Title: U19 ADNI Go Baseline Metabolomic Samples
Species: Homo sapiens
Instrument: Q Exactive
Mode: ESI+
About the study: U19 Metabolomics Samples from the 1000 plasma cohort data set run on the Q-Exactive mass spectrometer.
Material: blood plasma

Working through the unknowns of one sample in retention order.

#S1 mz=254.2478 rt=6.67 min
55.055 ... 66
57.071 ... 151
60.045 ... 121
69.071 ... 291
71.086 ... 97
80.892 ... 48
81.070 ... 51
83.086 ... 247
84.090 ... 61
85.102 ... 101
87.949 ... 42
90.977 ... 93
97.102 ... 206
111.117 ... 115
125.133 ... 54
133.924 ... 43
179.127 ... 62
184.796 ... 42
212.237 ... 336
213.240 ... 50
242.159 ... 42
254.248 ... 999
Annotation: C16H32NO+; most likely C16H31NO as [M+H]+. No structure assigned. Confidence 0.79.
Peak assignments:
  55.055 = C4H7+
  57.071 = C4H9+
  60.045 = C2H6NO+
  69.071 = C5H9+
  71.086 = C5H11+
  81.070 = C6H9+
  83.086 = C6H11+
  85.102 = C6H13+
  97.102 = C7H13+
  111.117 = C8H15+
  125.133 = C9H17+
  212.237 = C14H30N+ (C2H2O lost)
  254.248 = C16H32NO+ (precursor)

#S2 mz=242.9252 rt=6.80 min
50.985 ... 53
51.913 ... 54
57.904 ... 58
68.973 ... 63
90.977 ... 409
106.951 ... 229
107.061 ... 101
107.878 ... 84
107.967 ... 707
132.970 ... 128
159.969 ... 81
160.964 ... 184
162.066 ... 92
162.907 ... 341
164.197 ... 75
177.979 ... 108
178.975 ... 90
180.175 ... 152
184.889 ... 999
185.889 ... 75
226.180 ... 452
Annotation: Likely inorganic or metal-containing ion. Confidence 0.80.

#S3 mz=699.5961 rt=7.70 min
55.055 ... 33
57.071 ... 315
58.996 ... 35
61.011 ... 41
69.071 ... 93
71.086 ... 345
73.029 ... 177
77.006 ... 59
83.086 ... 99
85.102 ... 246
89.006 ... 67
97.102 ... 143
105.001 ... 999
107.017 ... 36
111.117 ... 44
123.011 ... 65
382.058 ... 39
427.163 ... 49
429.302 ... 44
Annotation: C42H83O5S+; most likely C42H82O5S as [M+H]+. No structure assigned. Likely class: Carboxylic acids and derivatives. Confidence 0.89.
Chance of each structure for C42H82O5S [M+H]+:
  octadecyl 3-(3-octadecoxy-3-oxopropyl)sulfinylpropanoate, CCCCCCCCCCCCCCCCCCOC(=O)CCS(=O)CCC(=O)OCCCCCCCCCCCCCCCCCC 30%
  CC(C)CCCCCCCCCCCCCCCOC(=O)CC[S+]([O-])CCC(=O)OCCCCCCCCCCCCCCCC(C)C (in silico) 3%
  none of these 67%
Peak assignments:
  57.071 = C4H9+
  61.011 = C2H5S+
  69.071 = C5H9+
  71.086 = C5H11+
  73.029 = C3H5O2+
  77.006 = C2H5OS+
  83.086 = C6H11+
  85.102 = C6H13+
  89.006 = C3H5OS+
  97.102 = C7H13+
  105.001 = C3H5O2S+
  111.117 = C8H15+
  123.011 = C3H7O3S+
  429.302 = C24H45O4S+

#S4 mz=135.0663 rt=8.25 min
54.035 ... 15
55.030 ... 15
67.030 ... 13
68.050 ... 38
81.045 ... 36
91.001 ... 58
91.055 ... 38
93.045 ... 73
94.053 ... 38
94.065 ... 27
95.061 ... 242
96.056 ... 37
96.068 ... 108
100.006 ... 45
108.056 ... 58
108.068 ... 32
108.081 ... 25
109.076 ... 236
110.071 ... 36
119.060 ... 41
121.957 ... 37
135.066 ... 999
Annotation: Ion formula probably C6H7N4+.

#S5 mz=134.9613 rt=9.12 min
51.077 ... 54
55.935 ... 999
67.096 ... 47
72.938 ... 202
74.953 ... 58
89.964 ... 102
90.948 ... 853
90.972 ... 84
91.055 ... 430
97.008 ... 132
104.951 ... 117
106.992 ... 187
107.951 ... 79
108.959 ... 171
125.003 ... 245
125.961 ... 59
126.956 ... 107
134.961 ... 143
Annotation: Likely iron adduct ion: FeCH5NO3+. Confidence 0.97.
